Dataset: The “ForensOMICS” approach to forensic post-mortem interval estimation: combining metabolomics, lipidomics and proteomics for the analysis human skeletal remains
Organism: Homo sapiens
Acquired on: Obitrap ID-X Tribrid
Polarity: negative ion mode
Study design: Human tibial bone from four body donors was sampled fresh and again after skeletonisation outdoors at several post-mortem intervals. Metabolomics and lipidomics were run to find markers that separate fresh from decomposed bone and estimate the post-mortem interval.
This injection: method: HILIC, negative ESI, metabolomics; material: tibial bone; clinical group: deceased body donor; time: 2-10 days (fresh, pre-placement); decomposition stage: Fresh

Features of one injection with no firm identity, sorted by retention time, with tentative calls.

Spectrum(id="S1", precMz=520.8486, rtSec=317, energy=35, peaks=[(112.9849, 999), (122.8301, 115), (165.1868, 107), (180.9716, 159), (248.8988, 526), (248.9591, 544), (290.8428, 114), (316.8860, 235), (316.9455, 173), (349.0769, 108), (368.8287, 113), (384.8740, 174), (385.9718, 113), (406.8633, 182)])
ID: Reads as inorganic or metal-containing ion. The spectrum may be mixed.

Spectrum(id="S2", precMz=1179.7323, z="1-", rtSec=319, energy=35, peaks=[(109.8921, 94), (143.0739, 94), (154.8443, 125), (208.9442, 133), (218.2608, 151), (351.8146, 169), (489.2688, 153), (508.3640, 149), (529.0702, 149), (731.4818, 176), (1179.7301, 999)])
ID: Tentative composition C59H107N2O21-. This scan alone may not settle the call.

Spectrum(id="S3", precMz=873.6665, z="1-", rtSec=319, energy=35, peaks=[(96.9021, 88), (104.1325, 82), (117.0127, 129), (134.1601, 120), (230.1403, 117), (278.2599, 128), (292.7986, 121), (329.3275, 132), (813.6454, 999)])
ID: Likely the lipid SM 42:2;O3 (C47H93N2O7P, [M+HCOO]-). This scan alone may not settle the call.
Peak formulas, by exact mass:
230.1403: C11H20NO4-
813.6454: C46H90N2O7P- (loss of C2H4O2)

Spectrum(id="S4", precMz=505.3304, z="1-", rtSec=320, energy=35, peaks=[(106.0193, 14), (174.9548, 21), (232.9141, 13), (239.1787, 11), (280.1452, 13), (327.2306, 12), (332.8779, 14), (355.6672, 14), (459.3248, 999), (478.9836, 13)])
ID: Tentative composition C33H45O4-.
Peak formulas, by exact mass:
459.3248: C32H43O2- (loss of CH2O2)

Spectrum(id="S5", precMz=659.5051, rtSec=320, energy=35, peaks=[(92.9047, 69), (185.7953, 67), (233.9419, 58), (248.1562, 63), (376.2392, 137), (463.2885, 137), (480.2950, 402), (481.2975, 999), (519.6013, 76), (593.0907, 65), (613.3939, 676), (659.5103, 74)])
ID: Tentative composition C36H72N2O6P-. Some main peaks are unassigned, so the spectrum may be mixed. The spectrum may be mixed.

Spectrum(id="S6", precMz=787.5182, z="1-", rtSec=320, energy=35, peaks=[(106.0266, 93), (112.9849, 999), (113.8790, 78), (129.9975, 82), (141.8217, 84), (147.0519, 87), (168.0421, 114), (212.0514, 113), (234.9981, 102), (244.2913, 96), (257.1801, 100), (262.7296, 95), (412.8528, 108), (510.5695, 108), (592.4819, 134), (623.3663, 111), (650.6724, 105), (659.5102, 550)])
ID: Tentative composition C39H77N2NaO10P-. Another ion of the same compound would help confirm this.
Peak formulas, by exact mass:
106.0266: C4H5NNaO-
112.9849: C2H2NaO4-
147.0519: C6H8N2NaO-

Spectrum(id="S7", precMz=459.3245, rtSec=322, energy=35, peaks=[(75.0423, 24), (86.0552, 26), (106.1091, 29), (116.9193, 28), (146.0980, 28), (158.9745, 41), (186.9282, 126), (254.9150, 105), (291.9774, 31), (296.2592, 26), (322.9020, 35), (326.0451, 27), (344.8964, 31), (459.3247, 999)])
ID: Tentative composition C32H43O2-. Another ion of the same compound would help confirm this.

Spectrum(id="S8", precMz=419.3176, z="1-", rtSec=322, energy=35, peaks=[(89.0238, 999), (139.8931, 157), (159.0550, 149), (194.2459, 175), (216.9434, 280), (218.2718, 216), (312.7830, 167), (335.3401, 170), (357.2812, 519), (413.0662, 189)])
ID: Tentative formulas, best first: C26H43O4- 0.24. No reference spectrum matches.
